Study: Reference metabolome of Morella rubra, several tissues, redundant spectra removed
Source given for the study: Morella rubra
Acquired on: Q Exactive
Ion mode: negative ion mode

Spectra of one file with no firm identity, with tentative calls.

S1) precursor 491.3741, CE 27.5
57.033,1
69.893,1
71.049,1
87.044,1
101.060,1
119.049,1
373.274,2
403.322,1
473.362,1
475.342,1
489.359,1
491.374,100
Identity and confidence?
Ion formula C30H51O5-; adduct and structure open.

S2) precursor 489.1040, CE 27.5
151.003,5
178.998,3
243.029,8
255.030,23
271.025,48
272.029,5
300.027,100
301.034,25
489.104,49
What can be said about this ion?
Tentatively CC(=O)OC1C(C)OC(Oc2c(-c3ccc(O)c(O)c3)oc3cc(O)cc(O)c3c2=O)C(O)C1O or a related isomer (C23H22O12, [M-H]-). Class: Flavonoids.
Peak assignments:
m/z 243.029 C13H7O5-
m/z 300.027 C15H8O7-•
m/z 489.104 C23H21O12- precursor

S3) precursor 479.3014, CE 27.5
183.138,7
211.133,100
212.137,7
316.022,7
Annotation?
Likely formula C27H44O7 ([M-H]-, ion C27H43O7-).
Peak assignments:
m/z 183.138 C11H19O2-
m/z 211.133 C12H19O3-

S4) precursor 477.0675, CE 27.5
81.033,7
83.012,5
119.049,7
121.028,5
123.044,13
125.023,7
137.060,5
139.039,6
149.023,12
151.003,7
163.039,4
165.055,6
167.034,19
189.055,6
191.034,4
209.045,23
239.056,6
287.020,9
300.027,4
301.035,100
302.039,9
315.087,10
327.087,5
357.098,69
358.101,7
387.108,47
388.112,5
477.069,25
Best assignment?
Tentatively Quercetin-3-O-glucuronide, O=C(O)C1OC(Oc2c(-c3ccc(O)c(O)c3)oc3cc(O)cc(O)c3c2=O)C(O)C(O)C1O or a related isomer (C21H18O13, [M-H]-). Class: Flavonoids.
Peak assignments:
m/z 137.060 C8H9O2-
m/z 167.034 C8H7O4-
m/z 189.055 C11H9O3-
m/z 191.034 C10H7O4-
m/z 209.045 C10H9O5-
m/z 239.056 C11H11O6-
m/z 301.035 C15H9O7- (C6H8O6 lost)
m/z 315.087 C17H15O6- (C4H2O7 lost)
m/z 327.087 C18H15O6- (C3H2O7 lost)
m/z 477.069 C21H17O13- precursor

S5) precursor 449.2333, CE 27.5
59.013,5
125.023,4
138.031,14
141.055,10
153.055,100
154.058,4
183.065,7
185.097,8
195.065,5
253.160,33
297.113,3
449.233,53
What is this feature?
Likely formula C28H34O5 ([M-H]-, ion C28H33O5-).

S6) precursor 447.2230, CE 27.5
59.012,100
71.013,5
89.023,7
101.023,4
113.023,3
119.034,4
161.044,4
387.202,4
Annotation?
Tentative composition C21H35O10-. This spectrum alone may not be enough to confirm it.

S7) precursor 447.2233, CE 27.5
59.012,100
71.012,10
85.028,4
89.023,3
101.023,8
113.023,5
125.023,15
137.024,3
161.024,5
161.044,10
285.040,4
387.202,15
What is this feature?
Tentative composition C21H35O10-. This spectrum alone may not be enough to confirm it.

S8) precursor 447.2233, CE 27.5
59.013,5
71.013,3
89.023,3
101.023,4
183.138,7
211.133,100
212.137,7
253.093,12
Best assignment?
Likely formula C21H36O10 ([M-H]-, ion C21H35O10-).
Peak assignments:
m/z 183.138 C11H19O2-
m/z 211.133 C12H19O3-
m/z 253.093 C9H17O8- (C12H18O2 lost)

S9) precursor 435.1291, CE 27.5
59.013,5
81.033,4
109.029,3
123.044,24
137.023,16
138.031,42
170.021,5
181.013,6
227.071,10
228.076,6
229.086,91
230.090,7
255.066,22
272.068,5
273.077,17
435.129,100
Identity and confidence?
Neutral losses: C6H10O5 to 273.077, C6H12O6 to 255.066. Low-mass fragments fit 138.031 C5H4N3O2-.

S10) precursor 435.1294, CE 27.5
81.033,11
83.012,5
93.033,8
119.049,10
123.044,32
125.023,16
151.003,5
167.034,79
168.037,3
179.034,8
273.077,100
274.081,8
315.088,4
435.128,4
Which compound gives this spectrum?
Tentative composition C21H23O10-. This spectrum alone may not be enough to confirm it.

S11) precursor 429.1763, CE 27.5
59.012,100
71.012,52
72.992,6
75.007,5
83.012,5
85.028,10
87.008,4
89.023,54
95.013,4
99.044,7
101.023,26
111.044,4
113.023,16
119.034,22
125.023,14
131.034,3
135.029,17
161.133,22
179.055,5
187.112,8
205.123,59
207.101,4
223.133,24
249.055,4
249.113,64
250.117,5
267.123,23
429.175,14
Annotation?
Neutral losses: C6H10O5 to 267.123, C6H12O6 to 249.113.

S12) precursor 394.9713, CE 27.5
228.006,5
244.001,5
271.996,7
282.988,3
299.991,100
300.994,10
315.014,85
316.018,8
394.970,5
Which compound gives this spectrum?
Tentatively COc1c(O)cc2c(=O)oc3c(O)c(OS(=O)(=O)O)cc4c(=O)oc1c2c34 or a related isomer (C15H8O11S, [M-H]-). Class: Tannins.
Chance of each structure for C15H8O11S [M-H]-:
COc1c(O)cc2c(=O)oc3c(O)c(OS(=O)(=O)O)cc4c(=O)oc1c2c34: 0.04
COc1cc(=O)c2oc(O)c3c(O)cc(=O)c4oc(OS(=O)(=O)O)c1c2c34: 0.04
COc1cc2c(=O)oc3c(O)c(OS(=O)(=O)O)cc4c(=O)oc(c1O)c2c34 (in silico): 0.04
something else: 0.88

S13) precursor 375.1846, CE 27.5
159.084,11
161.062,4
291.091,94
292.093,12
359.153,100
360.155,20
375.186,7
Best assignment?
Formula candidates: C18H31O6S- (score 0.26, explains 54%).

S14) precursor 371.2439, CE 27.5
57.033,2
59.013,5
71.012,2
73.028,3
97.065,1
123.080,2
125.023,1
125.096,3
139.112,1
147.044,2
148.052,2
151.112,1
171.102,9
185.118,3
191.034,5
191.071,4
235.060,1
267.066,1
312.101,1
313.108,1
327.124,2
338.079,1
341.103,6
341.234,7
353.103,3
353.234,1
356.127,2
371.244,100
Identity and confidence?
Tentative composition C20H35O6-.

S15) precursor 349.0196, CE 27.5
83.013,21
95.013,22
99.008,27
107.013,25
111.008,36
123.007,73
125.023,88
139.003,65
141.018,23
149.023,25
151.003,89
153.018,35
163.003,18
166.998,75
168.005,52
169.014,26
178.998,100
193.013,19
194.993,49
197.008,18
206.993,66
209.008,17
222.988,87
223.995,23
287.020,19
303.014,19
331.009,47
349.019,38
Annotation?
Formula candidates: C10H14N4O4PS2- (score 0.09, explains 100%). Neutral losses: H2O to 331.009, CH2O2 to 303.014.

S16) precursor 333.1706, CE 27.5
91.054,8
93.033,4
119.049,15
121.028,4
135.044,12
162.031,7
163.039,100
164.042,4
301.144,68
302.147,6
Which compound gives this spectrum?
Likely formula C19H26O5 ([M-H]-, ion C19H25O5-).

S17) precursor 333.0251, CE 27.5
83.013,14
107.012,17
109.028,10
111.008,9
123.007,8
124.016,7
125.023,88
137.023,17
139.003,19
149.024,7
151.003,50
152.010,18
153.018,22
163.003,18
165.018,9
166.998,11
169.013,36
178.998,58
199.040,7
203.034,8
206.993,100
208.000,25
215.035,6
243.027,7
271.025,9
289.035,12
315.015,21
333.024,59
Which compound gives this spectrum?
Ion formula C15H9O9-; adduct and structure open.

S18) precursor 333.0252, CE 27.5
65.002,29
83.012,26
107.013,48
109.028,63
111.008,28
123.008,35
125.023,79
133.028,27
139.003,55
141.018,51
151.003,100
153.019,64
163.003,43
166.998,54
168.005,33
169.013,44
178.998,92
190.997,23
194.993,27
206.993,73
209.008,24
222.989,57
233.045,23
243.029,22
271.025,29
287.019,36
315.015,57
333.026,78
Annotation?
Ion formula C15H9O9-; adduct and structure open.

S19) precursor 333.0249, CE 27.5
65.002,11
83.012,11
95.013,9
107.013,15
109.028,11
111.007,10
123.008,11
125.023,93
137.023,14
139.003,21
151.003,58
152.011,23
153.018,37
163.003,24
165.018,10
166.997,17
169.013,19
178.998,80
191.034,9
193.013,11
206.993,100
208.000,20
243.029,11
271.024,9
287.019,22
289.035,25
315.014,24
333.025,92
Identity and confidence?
Ion formula C15H9O9-; adduct and structure open.
